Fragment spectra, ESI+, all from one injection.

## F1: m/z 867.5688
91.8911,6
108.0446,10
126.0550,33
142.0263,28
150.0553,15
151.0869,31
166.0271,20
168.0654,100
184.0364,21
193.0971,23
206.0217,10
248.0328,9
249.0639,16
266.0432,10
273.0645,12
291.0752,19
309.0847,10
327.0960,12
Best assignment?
By mass alone: 168.0654 C8H10NO3+, 151.0869 C8H11N2O+, 126.0550 C6H8NO2+, 108.0446 C6H6NO+. RT = 14.0 min

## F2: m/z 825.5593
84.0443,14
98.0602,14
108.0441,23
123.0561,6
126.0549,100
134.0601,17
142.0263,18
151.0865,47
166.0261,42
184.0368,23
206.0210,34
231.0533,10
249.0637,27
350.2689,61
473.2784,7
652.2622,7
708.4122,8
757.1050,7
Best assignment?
By mass alone: 151.0865 C8H11N2O+, 126.0549 C6H8NO2+, 108.0441 C6H6NO+, 98.0602 C5H8NO+, 84.0443 C4H6NO+. RT = 11.5 min

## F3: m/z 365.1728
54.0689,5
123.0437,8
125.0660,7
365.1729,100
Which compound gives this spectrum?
Tentative composition C21H26NaO4+. This ion alone may not settle the call. RT = 9.0 min

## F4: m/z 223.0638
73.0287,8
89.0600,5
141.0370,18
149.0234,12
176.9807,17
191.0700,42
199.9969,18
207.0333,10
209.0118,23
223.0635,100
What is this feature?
By mass alone: 89.0600 C4H9O2+, 73.0287 C3H5O2+. RT = 8.4 min

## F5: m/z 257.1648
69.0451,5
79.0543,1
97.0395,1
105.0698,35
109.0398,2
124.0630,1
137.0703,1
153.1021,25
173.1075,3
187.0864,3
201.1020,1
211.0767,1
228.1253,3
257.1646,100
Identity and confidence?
Ion C16H21N2O+, likely [M+H]+ of C16H20N2O; structure open. (p = 0.85). RT = 9.6 min.
Assigned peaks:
257.1646 C16H21N2O+ (precursor)
187.0864 C11H11N2O+ loss of C5H10
173.1075 C11H13N2+ loss of C5H8O
153.1021 C8H13N2O+
109.0398 C5H5N2O+
105.0698 C8H9+
69.0451 C3H5N2+

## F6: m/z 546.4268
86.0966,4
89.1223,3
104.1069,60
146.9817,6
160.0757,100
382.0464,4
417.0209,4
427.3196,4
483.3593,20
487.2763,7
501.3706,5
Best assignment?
Ion C32H56N3O4+, likely [M+NH4]+ of C32H52N2O4; structure open. (p = 0.87). RT = 11.4 min.
Assigned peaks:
483.3593 C30H47N2O3+ loss of C2H9NO
427.3196 C28H43O3+
160.0757 C10H10NO+
104.1069 C5H14NO+
86.0966 C5H12N+
Ranked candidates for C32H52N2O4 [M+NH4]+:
O=C(O)CCCCCCCCCCCCCCCCCCCCC(=O)NCCc1c[nH]c2ccc(O)cc12 (in silico): 0.22
none of these: 0.78

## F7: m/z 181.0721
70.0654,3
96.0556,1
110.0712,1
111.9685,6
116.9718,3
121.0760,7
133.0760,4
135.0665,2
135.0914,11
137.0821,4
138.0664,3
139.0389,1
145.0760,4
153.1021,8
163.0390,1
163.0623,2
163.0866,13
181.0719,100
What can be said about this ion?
Ion C7H9N4O2+, likely [M+H]+ of C7H8N4O2; structure open. RT = 1.5 min

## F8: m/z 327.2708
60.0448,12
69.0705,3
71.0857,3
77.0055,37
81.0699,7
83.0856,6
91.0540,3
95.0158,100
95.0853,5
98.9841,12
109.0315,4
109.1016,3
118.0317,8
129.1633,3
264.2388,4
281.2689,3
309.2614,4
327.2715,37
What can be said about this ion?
By mass alone: 83.0856 C6H11+, 81.0699 C6H9+, 60.0448 C2H6NO+. RT = 11.4 min

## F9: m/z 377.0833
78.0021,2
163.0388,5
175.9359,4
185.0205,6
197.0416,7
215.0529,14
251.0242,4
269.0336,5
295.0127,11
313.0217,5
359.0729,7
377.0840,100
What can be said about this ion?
Likely Chlorogenic Acid, O=C(C=Cc1ccc(O)c(O)c1)OC1CC(O)(C(=O)O)CC(O)C1O (C16H18O9, [M+Na]+). Likely class: Organooxygen compounds. (p = 0.71). RT = 3.5 min.
Assigned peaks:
377.0840 C16H18NaO9+ (precursor)
359.0729 C16H16NaO8+ loss of H2O
215.0529 C7H12NaO6+
197.0416 C7H10NaO5+
185.0205 C9H6NaO3+
163.0388 C9H7O3+ caffeoyl acylium
Ranked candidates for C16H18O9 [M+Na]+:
Chlorogenic Acid, O=C(C=Cc1ccc(O)c(O)c1)OC1CC(O)(C(=O)O)CC(O)C1O: 0.71
1-Caffeoylquinic acid, O=C(C=Cc1ccc(O)c(O)c1)OC1(C(=O)O)CC(O)C(O)C(O)C1: 0.05
Cryptochlorogenic acid, O=C(C=Cc1ccc(O)c(O)c1)OC1C(O)CC(O)(C(=O)O)CC1O: 0.03
none of these: 0.21

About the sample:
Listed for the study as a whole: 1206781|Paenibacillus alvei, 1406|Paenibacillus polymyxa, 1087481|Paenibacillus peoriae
Mass spectrometer: Q Exactive
Treatment: uninoculated control
Material: spent coffee grounds
Extract: methanol-water 1:1
Time: 2 days
Method: C18 positive mode Q Exactive
Dataset: Paenibacillus in spent coffee grounds
MassIVE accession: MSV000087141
